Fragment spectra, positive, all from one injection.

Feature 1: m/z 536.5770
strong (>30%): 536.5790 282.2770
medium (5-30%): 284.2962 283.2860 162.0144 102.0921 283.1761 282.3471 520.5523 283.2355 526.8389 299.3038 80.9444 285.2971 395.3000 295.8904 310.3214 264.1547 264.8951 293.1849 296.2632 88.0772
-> Tentative composition C36H74NO+. Some main peaks are unassigned, so the spectrum may be mixed. Elutes at 12.7 min.

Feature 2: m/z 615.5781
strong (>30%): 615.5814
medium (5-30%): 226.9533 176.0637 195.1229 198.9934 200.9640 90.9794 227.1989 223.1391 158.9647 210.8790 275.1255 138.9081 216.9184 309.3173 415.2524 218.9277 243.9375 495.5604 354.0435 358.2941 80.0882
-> Tentative composition C38H76N2NaO2+. This ion alone may not settle the call. Elutes at 12.9 min.

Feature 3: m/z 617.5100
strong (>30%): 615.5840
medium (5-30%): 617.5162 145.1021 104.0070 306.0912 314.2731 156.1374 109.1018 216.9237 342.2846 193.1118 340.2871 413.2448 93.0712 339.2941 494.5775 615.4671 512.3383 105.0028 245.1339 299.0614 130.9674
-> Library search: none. No confident formula. Fragments with one fitting formula: 145.1021 C11H13+, 109.1018 C8H13+. Elutes at 13.0 min.

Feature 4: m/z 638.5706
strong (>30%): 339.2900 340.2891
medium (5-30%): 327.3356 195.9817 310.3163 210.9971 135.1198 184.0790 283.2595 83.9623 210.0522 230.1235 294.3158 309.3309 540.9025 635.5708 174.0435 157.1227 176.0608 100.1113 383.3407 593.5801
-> Tentative composition C39H76NO5+. Some main peaks are unassigned, so the spectrum may be mixed. Elutes at 13.1 min.

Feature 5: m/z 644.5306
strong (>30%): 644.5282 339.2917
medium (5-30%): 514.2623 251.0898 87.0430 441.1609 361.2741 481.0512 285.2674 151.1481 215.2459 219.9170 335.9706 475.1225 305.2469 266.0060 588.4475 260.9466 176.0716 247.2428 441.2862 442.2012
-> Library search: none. No confident formula. Fragments with one fitting formula: 151.1481 C11H19+, 87.0430 C4H7O2+. Elutes at 13.1 min.

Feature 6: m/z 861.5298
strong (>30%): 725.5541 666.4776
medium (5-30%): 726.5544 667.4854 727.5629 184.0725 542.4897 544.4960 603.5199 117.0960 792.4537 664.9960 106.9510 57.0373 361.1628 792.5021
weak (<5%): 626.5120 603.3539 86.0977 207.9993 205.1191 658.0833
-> Tentative composition C45H79N2NaO10P+. This ion alone may not settle the call. Elutes at 13.2 min.

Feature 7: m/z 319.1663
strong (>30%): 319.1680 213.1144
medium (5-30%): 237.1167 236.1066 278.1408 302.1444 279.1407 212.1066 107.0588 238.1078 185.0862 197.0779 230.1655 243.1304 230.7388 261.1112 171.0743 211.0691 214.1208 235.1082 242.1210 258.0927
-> Tentative composition C18H19N6+. Elutes at 13.2 min.

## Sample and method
Organism: Homo sapiens
Mass spectrometer: maXis
Preparation in this study: Sputum thawed, extracted with ethyl acetate/methanol or ethanol, diluted in methanol with ampicillin standard; UPLC Kinetex C18 column, 0.1% formic acid water/acetonitrile gradient, Bruker maXis impact qTOF.
Sample metadata: material: sputum; method: C18 reversed-phase, positive ESI, maXis qTOF
Dataset: Cross Sectional CF Sputum Samples
